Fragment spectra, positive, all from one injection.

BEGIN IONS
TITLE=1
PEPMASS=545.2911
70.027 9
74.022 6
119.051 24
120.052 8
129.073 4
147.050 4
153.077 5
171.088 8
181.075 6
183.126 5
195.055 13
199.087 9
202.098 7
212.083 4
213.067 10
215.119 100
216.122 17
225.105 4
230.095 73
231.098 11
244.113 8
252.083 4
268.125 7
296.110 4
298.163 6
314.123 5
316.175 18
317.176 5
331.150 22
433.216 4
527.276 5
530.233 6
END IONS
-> Low-mass fragments fit 171.088 C6H11N4O2+, 153.077 C6H9N4O+. Retention time: 75 s.

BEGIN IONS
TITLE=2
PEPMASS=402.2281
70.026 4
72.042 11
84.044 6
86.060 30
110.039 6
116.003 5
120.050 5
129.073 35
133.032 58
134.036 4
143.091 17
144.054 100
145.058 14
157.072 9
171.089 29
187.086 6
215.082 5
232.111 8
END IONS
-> Low-mass fragments fit 86.060 C4H8NO+, 84.044 C4H6NO+. Retention time: 77 s.

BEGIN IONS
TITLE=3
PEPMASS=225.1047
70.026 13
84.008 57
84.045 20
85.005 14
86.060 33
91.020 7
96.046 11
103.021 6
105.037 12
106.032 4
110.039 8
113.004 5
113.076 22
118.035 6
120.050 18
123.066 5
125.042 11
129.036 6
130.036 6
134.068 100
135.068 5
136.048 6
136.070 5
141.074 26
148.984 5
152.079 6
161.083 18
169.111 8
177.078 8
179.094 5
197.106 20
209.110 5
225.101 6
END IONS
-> Low-mass fragments fit 86.060 C4H8NO+, 84.045 C4H6NO+. Often a marker: 84.045 (glutamate or glutamine fragment); isomers are possible. Retention time: 78 s.

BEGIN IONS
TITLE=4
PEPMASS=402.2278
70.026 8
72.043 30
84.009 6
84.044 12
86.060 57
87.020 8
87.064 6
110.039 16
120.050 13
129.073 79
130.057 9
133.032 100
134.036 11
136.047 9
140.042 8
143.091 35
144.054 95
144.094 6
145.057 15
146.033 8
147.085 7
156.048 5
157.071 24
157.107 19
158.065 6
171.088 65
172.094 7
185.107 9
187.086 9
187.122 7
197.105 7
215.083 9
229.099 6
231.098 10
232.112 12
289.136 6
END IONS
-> Low-mass fragments fit 86.060 C4H8NO+, 84.044 C4H6NO+, 84.009 C3H2NO2+. Retention time: 79 s.

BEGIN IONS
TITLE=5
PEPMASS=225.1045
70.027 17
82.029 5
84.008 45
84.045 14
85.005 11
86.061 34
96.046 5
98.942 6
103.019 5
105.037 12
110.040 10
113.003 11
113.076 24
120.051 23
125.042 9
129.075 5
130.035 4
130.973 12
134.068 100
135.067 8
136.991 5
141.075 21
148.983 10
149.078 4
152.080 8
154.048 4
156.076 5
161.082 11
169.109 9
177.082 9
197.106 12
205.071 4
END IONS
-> Low-mass fragments fit 82.029 C4H4NO+. Retention time: 80 s.

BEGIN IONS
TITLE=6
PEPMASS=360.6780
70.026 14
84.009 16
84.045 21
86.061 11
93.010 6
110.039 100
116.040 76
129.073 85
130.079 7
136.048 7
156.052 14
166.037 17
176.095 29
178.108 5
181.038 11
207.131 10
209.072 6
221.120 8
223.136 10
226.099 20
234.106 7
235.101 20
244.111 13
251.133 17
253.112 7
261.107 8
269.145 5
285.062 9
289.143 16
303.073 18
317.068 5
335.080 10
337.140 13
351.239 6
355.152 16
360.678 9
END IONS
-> Low-mass fragments fit 84.045 C4H6NO+, 84.009 C3H2NO2+. Often a marker: 84.045 (glutamate or glutamine fragment); isomers are possible. Retention time: 82 s.

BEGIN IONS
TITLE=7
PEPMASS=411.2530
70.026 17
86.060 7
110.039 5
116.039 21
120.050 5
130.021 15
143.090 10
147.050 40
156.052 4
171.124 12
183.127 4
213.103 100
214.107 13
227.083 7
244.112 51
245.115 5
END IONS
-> Low-mass fragments fit 171.124 C7H15N4O+, 86.060 C4H8NO+. Retention time: 83 s.

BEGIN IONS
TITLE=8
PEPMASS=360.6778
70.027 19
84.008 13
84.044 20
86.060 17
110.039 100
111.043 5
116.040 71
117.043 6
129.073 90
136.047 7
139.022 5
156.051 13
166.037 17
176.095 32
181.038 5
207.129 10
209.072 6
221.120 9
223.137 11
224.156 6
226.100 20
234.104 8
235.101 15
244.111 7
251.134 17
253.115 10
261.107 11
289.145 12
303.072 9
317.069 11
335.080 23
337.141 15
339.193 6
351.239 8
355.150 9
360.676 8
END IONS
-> Low-mass fragments fit 86.060 C4H8NO+, 84.044 C4H6NO+, 84.008 C3H2NO2+. Often a marker: 84.044 (glutamate or glutamine fragment); isomers are possible. Retention time: 86 s.

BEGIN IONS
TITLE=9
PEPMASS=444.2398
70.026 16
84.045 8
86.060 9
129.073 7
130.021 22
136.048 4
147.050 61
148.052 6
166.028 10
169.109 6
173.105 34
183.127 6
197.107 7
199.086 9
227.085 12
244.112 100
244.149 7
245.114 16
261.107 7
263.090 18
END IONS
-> Low-mass fragments fit 86.060 C4H8NO+, 84.045 C4H6NO+. Retention time: 88 s.

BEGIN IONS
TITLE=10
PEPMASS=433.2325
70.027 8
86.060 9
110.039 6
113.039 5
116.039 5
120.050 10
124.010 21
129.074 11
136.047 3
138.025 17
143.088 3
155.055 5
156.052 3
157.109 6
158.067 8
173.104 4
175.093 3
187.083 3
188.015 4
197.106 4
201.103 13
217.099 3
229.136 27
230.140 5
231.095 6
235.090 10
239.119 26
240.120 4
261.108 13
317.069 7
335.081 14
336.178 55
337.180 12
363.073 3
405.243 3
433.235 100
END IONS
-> Low-mass fragments fit 157.109 C6H13N4O+, 113.039 C9H5+, 86.060 C4H8NO+. Retention time: 101 s.

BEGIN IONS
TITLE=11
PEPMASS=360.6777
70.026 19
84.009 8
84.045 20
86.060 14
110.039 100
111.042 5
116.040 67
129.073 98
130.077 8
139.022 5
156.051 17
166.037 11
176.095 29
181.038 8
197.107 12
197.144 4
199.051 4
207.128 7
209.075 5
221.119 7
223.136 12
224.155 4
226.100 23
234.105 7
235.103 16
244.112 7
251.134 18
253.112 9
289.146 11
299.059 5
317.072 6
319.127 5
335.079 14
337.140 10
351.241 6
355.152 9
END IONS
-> Low-mass fragments fit 86.060 C4H8NO+, 84.045 C4H6NO+. Often a marker: 84.045 (glutamate or glutamine fragment); isomers are possible. Retention time: 102 s.

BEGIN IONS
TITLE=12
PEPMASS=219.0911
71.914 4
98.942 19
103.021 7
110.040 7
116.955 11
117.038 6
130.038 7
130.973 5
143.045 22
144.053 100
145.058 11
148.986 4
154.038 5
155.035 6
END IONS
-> Likely inorganic or metal-containing ion. This scan alone may not settle the call. Retention time: 102 s.

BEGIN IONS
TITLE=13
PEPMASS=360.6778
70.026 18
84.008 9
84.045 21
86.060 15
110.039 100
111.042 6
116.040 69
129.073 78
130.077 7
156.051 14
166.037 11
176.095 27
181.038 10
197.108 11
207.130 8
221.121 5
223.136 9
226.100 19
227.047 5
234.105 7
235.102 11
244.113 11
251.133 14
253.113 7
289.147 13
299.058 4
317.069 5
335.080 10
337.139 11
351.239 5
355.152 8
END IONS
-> Low-mass fragments fit 86.060 C4H8NO+, 84.045 C4H6NO+, 84.008 C3H2NO2+. Often a marker: 84.045 (glutamate or glutamine fragment); isomers are possible. Retention time: 103 s.

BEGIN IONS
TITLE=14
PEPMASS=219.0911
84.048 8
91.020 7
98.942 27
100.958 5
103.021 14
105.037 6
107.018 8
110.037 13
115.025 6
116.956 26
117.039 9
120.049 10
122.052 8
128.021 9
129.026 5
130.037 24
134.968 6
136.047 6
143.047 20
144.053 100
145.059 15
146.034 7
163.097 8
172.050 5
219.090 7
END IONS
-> Likely inorganic or metal-containing ion. This scan alone may not settle the call. Retention time: 103 s.

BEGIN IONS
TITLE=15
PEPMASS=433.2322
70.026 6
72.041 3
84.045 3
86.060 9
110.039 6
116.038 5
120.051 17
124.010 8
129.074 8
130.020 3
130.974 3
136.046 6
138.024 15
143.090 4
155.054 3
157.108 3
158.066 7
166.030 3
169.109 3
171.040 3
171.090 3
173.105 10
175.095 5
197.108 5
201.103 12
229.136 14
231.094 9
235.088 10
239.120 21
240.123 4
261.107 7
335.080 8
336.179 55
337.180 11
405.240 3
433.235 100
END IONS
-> Low-mass fragments fit 171.040 C6H7N2O4+, 157.108 C6H13N4O+, 86.060 C4H8NO+. Retention time: 105 s.

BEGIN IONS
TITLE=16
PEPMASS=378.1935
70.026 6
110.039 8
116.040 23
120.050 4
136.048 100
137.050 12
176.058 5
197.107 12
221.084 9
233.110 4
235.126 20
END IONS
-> Reads as magnesium adduct ion (MgC11H31N4O7Na+). Retention time: 105 s.

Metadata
Source: Staphylococcus sp.
MS platform: impact HD
Preparation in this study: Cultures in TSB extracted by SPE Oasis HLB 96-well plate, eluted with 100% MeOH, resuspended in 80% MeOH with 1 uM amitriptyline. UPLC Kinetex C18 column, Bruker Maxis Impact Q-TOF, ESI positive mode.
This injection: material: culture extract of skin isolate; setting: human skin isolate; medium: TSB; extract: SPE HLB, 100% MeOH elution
Dataset: Human Skin Microbiome Isolates
